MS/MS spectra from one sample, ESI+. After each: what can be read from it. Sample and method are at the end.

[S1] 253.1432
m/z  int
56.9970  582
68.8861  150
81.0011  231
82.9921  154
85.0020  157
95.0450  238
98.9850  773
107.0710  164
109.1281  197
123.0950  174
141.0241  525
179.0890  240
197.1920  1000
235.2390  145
Not annotated. It comes off at 275 s.

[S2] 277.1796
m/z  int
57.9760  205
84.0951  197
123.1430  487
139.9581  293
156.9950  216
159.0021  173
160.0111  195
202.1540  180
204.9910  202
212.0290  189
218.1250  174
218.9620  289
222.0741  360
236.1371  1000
No confident match or formula. It comes off at 275 s.

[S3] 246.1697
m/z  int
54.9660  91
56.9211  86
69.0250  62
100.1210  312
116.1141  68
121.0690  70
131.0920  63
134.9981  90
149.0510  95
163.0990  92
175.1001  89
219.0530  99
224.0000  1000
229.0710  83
Tentative composition C12H24NO4+. A better scan would help confirm this. Some main peaks are unassigned, so the spectrum may be mixed. It comes off at 275 s.

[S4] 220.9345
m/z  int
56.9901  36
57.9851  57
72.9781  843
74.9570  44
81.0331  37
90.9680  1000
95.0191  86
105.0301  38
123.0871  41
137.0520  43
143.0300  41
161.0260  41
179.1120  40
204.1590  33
Likely siloxane background ion. A better scan would help confirm this. It comes off at 276 s.

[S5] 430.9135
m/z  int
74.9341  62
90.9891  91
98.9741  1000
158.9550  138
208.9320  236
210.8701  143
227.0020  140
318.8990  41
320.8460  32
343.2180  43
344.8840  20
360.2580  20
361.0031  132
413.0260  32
Likely inorganic or metal-containing ion. A better scan would help confirm this. It comes off at 276 s.

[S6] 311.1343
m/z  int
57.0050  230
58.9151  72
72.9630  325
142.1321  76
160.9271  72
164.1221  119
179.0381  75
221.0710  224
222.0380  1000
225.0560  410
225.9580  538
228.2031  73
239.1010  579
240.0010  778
Likely siloxane background ion. A better scan would help confirm this. It comes off at 276 s.

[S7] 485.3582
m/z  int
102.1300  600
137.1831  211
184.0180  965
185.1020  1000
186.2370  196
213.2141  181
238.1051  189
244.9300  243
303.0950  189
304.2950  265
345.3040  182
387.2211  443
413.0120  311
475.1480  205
Unknown. It comes off at 277 s.

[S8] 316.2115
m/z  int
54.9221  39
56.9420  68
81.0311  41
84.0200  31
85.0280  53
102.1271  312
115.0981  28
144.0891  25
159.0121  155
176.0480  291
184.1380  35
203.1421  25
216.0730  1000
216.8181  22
Tentative composition C16H30NO5+. Some main peaks are unassigned, so the spectrum may be mixed. It comes off at 277 s.

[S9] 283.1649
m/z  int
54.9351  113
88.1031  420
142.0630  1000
Tentative composition C14H23N2O4+. A better scan would help confirm this. It comes off at 277 s.

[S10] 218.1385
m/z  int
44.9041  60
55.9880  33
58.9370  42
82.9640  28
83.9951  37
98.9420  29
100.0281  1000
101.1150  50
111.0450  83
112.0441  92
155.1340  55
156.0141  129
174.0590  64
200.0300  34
Tentative composition C10H20NO4+. Some main peaks are unassigned, so the spectrum may be mixed. It comes off at 277 s.

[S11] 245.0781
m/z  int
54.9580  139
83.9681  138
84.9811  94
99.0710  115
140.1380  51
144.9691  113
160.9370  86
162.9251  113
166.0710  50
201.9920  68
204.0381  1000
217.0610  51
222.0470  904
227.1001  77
Tentative composition C12H14NaO4+. Some main peaks are unassigned, so the spectrum may be mixed. It comes off at 277 s.

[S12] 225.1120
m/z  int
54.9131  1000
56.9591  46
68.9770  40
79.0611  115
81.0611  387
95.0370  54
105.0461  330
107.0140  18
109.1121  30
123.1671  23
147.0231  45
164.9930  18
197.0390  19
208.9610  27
The ion is C12H17O4+. A better scan would help confirm this. Some main peaks are unassigned, so the spectrum may be mixed. It comes off at 278 s.

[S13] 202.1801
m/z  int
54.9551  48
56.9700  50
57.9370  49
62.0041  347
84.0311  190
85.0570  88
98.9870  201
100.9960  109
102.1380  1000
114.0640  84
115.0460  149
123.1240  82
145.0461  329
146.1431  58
Tentative composition C11H24NO2+. Some main peaks are unassigned, so the spectrum may be mixed. It comes off at 278 s.

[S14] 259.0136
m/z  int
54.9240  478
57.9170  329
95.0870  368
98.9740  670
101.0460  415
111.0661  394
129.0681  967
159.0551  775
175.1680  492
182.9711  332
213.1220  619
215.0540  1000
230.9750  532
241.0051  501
No annotation. It comes off at 278 s.

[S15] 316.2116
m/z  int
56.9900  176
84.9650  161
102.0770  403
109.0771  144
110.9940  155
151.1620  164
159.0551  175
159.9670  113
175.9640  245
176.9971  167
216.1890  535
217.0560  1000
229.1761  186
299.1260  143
Tentative composition C16H30NO5+. A better scan would help confirm this. Some main peaks are unassigned, so the spectrum may be mixed. It comes off at 278 s.

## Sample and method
Source: Homo sapiens
Instrument: Orbitrap Eclipse
Run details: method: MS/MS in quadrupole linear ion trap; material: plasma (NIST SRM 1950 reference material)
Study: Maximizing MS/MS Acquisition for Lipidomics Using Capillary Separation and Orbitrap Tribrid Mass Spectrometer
